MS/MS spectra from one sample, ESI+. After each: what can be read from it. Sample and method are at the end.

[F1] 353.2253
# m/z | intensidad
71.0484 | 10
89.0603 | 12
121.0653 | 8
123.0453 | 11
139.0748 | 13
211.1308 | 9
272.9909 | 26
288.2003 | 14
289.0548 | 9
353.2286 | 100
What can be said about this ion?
Unknown. Elutes at 13.5 min.

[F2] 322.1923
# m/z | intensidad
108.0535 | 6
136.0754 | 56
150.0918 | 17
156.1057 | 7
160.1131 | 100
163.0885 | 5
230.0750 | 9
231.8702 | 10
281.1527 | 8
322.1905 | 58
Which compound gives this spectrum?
Tentative formulas, best first: C20H24N3O+ (score 0.57, explains 46%). If right, neutral C20H23N3O, [M+H]+. If C20H24N3O+: assigned ions: 160.1131 C11H14N+, 150.0918 C9H12NO+, 136.0754 C8H10NO+. Elutes at 11.4 min.

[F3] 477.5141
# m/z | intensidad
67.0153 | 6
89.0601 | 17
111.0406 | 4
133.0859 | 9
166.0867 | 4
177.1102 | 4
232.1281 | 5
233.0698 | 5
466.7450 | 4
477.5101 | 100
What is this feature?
Not annotated. Elutes at 12.6 min.

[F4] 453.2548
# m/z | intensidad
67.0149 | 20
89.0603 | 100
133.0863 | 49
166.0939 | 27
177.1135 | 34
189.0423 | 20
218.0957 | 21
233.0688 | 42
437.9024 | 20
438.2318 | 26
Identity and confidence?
No annotation. Elutes at 11.9 min.

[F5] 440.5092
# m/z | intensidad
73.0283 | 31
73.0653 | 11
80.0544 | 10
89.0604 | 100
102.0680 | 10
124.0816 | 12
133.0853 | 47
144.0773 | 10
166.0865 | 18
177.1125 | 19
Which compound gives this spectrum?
Unassigned. Elutes at 12.6 min.

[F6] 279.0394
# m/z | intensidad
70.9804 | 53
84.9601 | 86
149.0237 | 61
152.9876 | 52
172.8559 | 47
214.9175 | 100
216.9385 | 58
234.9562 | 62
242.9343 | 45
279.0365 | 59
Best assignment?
Reads as inorganic or metal-containing ion. (p = 0.65). Elutes at 10.5 min.

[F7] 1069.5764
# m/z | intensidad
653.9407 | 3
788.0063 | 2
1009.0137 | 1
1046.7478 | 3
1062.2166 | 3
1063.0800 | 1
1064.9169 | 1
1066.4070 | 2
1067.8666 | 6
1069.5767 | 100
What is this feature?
Ion formula probably C46H94KO24+. This ion alone may not settle the call. Elutes at 11.2 min.

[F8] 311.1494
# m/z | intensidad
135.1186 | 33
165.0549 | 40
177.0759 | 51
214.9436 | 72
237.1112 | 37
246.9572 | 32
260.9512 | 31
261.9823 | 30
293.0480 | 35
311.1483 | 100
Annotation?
Unassigned. Elutes at 10.2 min.

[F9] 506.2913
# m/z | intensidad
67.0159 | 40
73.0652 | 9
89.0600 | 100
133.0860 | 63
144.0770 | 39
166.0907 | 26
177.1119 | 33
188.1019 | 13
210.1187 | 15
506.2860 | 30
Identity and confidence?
No confident match or formula. Elutes at 12.1 min.

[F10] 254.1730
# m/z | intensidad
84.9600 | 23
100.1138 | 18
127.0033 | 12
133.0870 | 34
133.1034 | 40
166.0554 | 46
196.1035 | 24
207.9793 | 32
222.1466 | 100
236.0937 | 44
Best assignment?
Precursor loses CH4O to 222.1466. Elutes at 11.4 min.

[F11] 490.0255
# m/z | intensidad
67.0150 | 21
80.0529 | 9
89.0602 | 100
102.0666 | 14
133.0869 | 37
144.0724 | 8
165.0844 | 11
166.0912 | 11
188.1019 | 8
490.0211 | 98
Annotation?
No confident match or formula. Elutes at 12.8 min.

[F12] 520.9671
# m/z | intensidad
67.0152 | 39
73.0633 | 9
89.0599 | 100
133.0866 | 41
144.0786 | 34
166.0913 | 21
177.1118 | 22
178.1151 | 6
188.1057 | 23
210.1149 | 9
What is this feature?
No confident match or formula. Elutes at 12.2 min.

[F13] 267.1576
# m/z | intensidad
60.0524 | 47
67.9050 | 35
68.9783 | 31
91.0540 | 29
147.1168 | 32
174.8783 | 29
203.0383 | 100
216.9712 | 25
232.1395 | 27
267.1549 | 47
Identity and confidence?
No annotation. Elutes at 13.7 min.

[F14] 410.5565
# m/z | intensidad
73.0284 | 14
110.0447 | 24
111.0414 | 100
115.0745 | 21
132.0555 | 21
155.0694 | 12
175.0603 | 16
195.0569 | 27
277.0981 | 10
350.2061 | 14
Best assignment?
Unassigned. Elutes at 11.5 min.

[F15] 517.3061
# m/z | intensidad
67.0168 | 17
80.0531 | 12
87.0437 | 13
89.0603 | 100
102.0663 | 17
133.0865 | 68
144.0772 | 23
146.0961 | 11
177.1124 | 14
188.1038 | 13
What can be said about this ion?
No confident match or formula. Elutes at 13.0 min.

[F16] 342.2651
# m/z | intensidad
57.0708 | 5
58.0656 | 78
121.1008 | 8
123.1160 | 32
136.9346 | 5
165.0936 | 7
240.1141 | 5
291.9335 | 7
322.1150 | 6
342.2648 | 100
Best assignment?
Ion formula probably C19H36NO4+. (p = 0.83). Elutes at 11.3 min.
Fragment ions: 342.2648: C19H36NO4+ (precursor) | 121.1008: C9H13+ | 58.0656: C3H8N+ | 57.0708: C4H9+

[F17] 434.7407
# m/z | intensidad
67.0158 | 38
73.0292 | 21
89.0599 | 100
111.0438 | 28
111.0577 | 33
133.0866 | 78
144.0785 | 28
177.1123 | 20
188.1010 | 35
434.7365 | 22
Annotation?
No annotation. Elutes at 12.5 min.

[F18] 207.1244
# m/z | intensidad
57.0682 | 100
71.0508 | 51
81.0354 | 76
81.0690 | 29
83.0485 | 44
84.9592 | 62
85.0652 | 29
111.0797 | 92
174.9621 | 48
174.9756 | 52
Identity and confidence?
No annotation. Elutes at 13.0 min.

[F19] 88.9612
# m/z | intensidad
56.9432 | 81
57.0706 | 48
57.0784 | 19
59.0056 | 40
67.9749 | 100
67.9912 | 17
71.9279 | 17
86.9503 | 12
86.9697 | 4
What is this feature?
Reads as inorganic or metal-containing ion. A better scan would help confirm this. (p = 0.65). Elutes at 13.3 min.

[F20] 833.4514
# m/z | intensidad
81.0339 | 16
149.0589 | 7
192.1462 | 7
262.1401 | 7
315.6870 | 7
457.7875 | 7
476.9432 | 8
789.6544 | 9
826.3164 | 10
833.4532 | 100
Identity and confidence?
Not annotated. Elutes at 10.3 min.

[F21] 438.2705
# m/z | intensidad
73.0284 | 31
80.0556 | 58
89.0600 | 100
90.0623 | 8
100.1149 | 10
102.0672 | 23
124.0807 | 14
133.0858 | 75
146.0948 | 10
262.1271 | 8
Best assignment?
Not annotated. Elutes at 11.9 min.

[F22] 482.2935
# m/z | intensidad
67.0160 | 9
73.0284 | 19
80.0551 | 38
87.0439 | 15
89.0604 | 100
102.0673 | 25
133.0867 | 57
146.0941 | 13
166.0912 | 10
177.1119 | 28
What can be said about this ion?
Unknown. Elutes at 12.1 min.

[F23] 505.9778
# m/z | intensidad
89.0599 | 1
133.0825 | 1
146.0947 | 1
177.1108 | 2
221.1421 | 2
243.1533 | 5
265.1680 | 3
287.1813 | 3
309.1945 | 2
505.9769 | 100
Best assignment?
Unknown. Elutes at 12.3 min.

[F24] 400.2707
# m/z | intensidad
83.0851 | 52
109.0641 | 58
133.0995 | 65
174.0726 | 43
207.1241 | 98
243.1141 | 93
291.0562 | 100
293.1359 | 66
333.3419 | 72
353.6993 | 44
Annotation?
Unknown. Elutes at 13.1 min.

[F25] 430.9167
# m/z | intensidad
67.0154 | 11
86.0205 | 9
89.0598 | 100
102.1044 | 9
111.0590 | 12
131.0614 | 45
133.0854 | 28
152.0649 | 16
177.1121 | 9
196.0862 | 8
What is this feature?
No confident match or formula. Elutes at 11.8 min.

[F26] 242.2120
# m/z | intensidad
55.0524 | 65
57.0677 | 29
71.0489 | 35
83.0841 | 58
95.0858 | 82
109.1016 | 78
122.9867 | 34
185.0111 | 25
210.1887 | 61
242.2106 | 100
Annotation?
The ion is C14H28NO2+. Elutes at 13.3 min.

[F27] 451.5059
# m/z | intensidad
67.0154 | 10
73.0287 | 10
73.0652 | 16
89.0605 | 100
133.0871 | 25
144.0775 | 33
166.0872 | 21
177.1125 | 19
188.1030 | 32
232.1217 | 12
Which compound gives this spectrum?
Not annotated. Elutes at 12.6 min.

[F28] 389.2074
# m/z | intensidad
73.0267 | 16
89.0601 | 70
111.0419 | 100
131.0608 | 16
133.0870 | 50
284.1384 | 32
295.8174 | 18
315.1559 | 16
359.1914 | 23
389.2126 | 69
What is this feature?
Unknown. Elutes at 12.2 min.

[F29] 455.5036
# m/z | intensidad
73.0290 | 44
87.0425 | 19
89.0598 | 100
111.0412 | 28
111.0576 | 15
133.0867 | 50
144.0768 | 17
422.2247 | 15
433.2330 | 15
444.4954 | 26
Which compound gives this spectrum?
Not annotated. Elutes at 12.6 min.

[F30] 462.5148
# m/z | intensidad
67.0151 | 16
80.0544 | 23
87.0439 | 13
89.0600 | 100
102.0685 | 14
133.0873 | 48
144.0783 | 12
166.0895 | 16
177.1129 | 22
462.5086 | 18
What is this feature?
No annotation. Elutes at 12.6 min.

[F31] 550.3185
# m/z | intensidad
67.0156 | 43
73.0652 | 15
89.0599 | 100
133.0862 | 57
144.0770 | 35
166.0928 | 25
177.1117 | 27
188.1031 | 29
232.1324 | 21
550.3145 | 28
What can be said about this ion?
Unassigned. Elutes at 12.3 min.

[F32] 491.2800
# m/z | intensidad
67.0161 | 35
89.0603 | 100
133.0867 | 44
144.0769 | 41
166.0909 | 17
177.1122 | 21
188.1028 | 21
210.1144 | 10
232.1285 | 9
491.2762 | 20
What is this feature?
Unknown. Elutes at 12.1 min.

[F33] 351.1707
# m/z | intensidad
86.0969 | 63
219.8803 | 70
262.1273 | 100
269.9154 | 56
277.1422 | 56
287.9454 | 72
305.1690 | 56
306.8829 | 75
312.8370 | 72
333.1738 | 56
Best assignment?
No confident match or formula. Elutes at 10.3 min.

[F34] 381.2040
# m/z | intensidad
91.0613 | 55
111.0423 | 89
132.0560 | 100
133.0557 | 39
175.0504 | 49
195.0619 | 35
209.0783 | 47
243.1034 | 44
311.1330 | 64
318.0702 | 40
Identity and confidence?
No confident match or formula. Elutes at 11.4 min.

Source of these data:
Species: Mus musculus
MS platform: 6545 Q-TOF LC/MS
Health: ARDS
Latitude and longitude as deposited: 40.00 N, 83.02 W
Extract: chloroform-methanol-water (1:3:1)
Material: bronchoalveolar lavage fluid
Treatment: ARDS, engineered EVs (IL10)
Dataset: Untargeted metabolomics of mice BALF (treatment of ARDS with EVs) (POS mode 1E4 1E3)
